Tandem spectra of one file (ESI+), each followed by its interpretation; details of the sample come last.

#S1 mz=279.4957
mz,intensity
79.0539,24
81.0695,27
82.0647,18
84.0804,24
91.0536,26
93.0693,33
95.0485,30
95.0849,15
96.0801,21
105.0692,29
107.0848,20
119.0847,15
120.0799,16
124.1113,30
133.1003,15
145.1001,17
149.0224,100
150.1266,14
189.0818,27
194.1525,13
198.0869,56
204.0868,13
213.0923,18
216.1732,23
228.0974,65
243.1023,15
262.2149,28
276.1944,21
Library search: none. No formula scored well. Fragments with one fitting formula: 79.0539 C6H7+. Observed at 4.5 min.

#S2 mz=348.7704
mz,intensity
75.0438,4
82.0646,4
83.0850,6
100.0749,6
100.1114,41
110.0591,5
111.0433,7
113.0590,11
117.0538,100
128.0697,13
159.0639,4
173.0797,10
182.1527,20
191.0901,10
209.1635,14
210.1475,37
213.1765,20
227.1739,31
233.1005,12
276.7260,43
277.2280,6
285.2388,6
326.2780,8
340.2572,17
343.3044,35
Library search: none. No formula scored well. Fragments with one fitting formula: 128.0697 C6H10NO2+, 117.0538 C5H9O3+, 113.0590 C6H9O2+, 111.0433 C6H7O2+, 100.1114 C6H14N+, 100.0749 C5H10NO+, 83.0850 C6H11+. Observed at 3.9 min.

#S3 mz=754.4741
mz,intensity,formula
87.0435,16,C4H7O2+
89.0591,100,C4H9O2+
99.0433,5,C5H7O2+
101.0590,11,C5H9O2+
107.0696,4,C4H11O3+
131.0696,4,C6H11O3+
133.0850,82,C6H13O3+
145.0848,10,C7H13O3+
177.1109,25,C8H17O4+
283.1736,4,C12H27O7+
709.4166,7,C31H65O17+
754.4769,8,precursor
Tentatively OCCCOCCOCCOCCOCCOCCOCCOCCOCCOCCOCCOCCOCCOCCOCCOCCO or a related isomer (C33H68O17, [M+NH4]+). Observed at 4.5 min.
Possible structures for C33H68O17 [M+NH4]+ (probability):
- COCCOCCOCCOCCOCCOCCOCCOCCOCCOCCOCCOCCOCCOCCOCCOCCO (0.30)
- OCCCOCCOCCOCCOCCOCCOCCOCCOCCOCCOCCOCCOCCOCCOCCOCCO (0.04)
- none of these (0.66)

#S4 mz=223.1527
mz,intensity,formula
81.0695,6,C6H9+
89.0592,100,C4H9O2+
93.0693,8,C7H9+
95.0485,5,C6H7O+
95.0848,7,C7H11+
97.0642,12,C6H9O+
103.0746,6,C5H11O2+
107.0849,10,C8H11+
109.0640,7,C7H9O+
117.0902,78,C6H13O2+
121.1002,7,C9H13+
123.0795,16,C8H11O+
125.0589,6,C7H9O2+
133.0851,32,C6H13O3+
135.0794,8,C9H11O+
139.0745,7,C8H11O2+
145.1001,8,
149.0225,15,
163.0745,7,
163.1106,18,
165.0901,9,
167.0693,25,
176.9802,12,
177.0896,6,
199.9948,12,
205.0844,12,
205.1213,14,
223.1518,16,precursor
Tentatively 3,6,9,12-Tetraoxatetradecan-1-ol, CCOCCOCCOCCOCCO (C10H22O5, [M+H]+). Likely class: Organooxygen compounds. Observed at 3.3 min.
Possible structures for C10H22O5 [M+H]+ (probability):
- 3,6,9,12-Tetraoxatetradecan-1-ol, CCOCCOCCOCCOCCO (0.54)
- none of these (0.46)

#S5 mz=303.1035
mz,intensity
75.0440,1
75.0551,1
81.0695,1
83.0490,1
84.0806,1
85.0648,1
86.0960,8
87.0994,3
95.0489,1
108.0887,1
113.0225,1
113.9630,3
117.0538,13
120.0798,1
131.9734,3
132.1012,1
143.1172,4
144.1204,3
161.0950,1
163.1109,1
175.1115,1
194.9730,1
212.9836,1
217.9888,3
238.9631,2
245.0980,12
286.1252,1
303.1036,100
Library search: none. No formula scored well. Fragments with one fitting formula: 163.1109 C11H15O+, 120.0798 C8H10N+, 117.0538 C5H9O3+, 113.0225 C5H5O3+, 95.0489 C6H7O+, 86.0960 C5H12N+, 84.0806 C5H10N+, 83.0490 C5H7O+, 81.0695 C6H9+, 75.0551 C2H7N2O+, 75.0440 C3H7O2+. Observed at 3.3 min.

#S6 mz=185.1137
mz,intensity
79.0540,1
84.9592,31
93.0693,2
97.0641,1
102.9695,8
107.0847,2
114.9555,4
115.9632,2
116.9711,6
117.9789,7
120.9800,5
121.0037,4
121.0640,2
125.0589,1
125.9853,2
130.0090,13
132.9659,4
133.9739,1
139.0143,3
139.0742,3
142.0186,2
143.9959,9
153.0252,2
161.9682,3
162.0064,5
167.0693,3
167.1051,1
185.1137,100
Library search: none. No formula scored well. Observed at 3.3 min.

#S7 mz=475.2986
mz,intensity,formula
102.0543,14,C4H8NO2+
120.0647,5,C4H10NO3+
130.0854,56,C6H12NO2+
439.2778,8,C23H39N2O6+
457.2878,100,C23H41N2O7+
Best ion formula, uncertain: C23H43N2O8+. Observed at 4.2 min.

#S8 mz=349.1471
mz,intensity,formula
75.0438,5,C3H7O2+
100.1113,7,
113.0590,12,C6H9O2+
117.0538,100,C5H9O3+
131.0694,4,C6H11O3+
159.0642,4,C7H11O4+
173.0799,10,C8H13O4+
191.0903,8,C8H15O5+
210.1479,4,
233.1006,9,C10H17O6+
343.3047,5,
Best ion formula, uncertain: C15H25O9+. Observed at 3.9 min.
Possible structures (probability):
- CC(=O)OCC(O)COCC(COCC(O)COC(C)=O)OC(C)=O as [M+H-H2O]+ (0.17)
- O=C(O)CCCC1OC(CCCC(=O)O)OC(CCCC(=O)O)O1 as [M+H]+ (0.05)
- none of these (0.78)

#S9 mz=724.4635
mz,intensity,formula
87.0435,22,C4H7O2+
89.0592,100,C4H9O2+
131.0694,6,C6H11O3+
133.0850,78,C6H13O3+
175.0953,6,C8H15O4+
177.1110,25,C8H17O4+
679.4048,6,C30H63O16+
724.4664,15,precursor
Best ion formula, uncertain: C32H70NO16+. Observed at 4.7 min.
Possible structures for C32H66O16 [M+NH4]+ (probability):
- OCCOCCOCCOCCOCCOCCOCCOCCCCOCCOCCOCCOCCOCCOCCOCCO (in silico) (0.11)
- CCOCCOCCOCCOCCOCCOCCOCCOCCOCCOCCOCCOCCOCCOCCOCCO (0.04)
- none of these (0.85)

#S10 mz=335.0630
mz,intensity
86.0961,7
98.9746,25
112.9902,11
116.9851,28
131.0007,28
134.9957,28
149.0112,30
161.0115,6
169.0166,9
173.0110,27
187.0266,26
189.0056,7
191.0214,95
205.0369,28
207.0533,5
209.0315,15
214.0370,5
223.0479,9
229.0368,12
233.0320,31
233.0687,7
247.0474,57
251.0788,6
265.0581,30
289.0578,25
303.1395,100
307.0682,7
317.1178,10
Reads as metal adduct ion. Observed at 2.8 min.

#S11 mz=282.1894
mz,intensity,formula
79.0539,4,C6H7+
84.0801,5,
86.0960,10,
87.0436,100,C4H7O2+
89.0590,9,C4H9O2+
95.0847,5,C7H11+
99.0434,10,C5H7O2+
117.0538,12,C5H9O3+
120.0801,15,
131.0329,9,C5H7O4+
145.0485,21,C6H9O4+
159.0643,21,
191.1271,4,C9H19O4+
205.0691,33,
237.1317,20,C10H21O6+
241.0149,5,
246.1457,5,
259.0235,5,
259.0471,9,
264.1213,6,
264.1573,28,
Likely formula C12H24O6 ([M+NH4]+, ion C12H28NO6+). Observed at 3.0 min.

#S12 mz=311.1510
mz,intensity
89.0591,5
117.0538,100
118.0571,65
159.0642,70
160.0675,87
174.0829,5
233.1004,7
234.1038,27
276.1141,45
The ion is C12H24NO8+. What was isolated is the M+1 isotope of that ion. Observed at 4.2 min.

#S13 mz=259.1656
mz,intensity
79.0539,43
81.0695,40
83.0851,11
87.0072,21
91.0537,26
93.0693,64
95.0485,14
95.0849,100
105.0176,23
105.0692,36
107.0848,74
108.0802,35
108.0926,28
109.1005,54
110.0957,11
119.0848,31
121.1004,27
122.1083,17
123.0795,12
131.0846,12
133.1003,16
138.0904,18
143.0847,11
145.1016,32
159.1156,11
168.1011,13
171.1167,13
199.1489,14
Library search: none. No formula scored well. Fragments with one fitting formula: 168.1011 C9H14NO2+, 138.0904 C8H12NO+, 133.1003 C10H13+, 123.0795 C8H11O+, 121.1004 C9H13+, 119.0848 C9H11+, 110.0957 C7H12N+, 109.1005 C8H13+, 108.0802 C7H10N+, 107.0848 C8H11+, 105.0692 C8H9+, 105.0176 C3H5O4+, 95.0849 C7H11+, 95.0485 C6H7O+, 93.0693 C7H9+, 91.0537 C7H7+, 87.0072 C3H3O3+, 83.0851 C6H11+, 81.0695 C6H9+, 79.0539 C6H7+. Observed at 4.6 min.

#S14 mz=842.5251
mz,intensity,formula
87.0435,17,C4H7O2+
89.0592,100,C4H9O2+
101.0590,10,C5H9O2+
131.0694,4,C6H11O3+
133.0850,75,C6H13O3+
145.0848,5,C7H13O3+
177.1110,25,C8H17O4+
221.1378,4,C10H21O5+
Best ion formula, uncertain: C37H80NO19+. Observed at 4.7 min.

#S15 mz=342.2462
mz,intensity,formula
86.0959,27,
87.0435,23,C4H7O2+
89.0591,52,C4H9O2+
100.1116,4,
103.0747,79,C5H11O2+
120.0804,4,
131.0696,8,C6H11O3+
133.0849,52,C6H13O3+
147.1006,31,C7H15O3+
177.1112,11,C8H17O4+
183.1477,20,
211.1428,16,
229.1532,93,
239.1465,10,C10H23O6+
297.1886,100,C13H29O7+
310.2470,4,
342.2456,52,precursor
Best ion formula, uncertain: C15H36NO7+. A better scan would help confirm this. Observed at 3.4 min.

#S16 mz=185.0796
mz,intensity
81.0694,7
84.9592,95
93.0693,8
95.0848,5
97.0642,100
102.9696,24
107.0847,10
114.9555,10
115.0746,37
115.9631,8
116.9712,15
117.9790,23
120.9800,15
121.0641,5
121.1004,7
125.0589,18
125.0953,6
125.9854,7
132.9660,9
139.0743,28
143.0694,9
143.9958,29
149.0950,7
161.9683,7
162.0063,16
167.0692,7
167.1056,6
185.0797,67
The ion is C9H13O4+. Observed at 3.6 min.

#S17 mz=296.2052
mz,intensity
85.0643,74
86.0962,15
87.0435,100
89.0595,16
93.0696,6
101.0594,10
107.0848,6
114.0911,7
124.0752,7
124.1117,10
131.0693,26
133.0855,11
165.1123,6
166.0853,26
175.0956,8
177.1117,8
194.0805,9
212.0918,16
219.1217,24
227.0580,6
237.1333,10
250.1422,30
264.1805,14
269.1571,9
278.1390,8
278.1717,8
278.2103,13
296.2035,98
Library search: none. No formula scored well. Fragments with one fitting formula: 165.1123 C8H13N4+, 124.0752 C7H10NO+, 107.0848 C8H11+, 93.0696 C7H9+, 89.0595 C4H9O2+, 87.0435 C4H7O2+, 86.0962 C5H12N+, 85.0643 C5H9O+. Observed at 3.3 min.

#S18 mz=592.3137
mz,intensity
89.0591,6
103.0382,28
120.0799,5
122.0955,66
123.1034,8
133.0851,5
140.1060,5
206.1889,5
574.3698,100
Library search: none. No formula scored well. Fragments with one fitting formula: 122.0955 C8H12N+, 120.0799 C8H10N+, 103.0382 C4H7O3+, 89.0591 C4H9O2+. Observed at 4.5 min.

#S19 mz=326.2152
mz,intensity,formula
86.0962,5,
87.0435,100,C4H7O2+
89.0590,12,C4H9O2+
114.0907,11,
115.0943,5,
117.0537,10,C5H9O3+
131.1175,7,
132.1209,4,
133.0856,6,C6H13O3+
258.1884,4,
281.1575,22,C12H25O7+
326.2156,13,precursor
Likely formula C14H28O7 ([M+NH4]+, ion C14H32NO7+). Observed at 3.5 min.
Possible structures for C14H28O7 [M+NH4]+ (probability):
- CCOCCOCCOCCOCCOCCOC(C)=O (0.24)
- none of these (0.76)

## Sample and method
Source given for the study: environmental samples
MS platform: Q Exactive
Study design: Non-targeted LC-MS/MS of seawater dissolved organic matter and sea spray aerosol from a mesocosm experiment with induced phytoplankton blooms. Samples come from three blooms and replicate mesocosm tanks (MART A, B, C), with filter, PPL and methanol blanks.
Sample metadata: setting: BEAST 2018 mesocosm experiment; time: time point A; material: sea spray aerosol; bloom: 2
Study: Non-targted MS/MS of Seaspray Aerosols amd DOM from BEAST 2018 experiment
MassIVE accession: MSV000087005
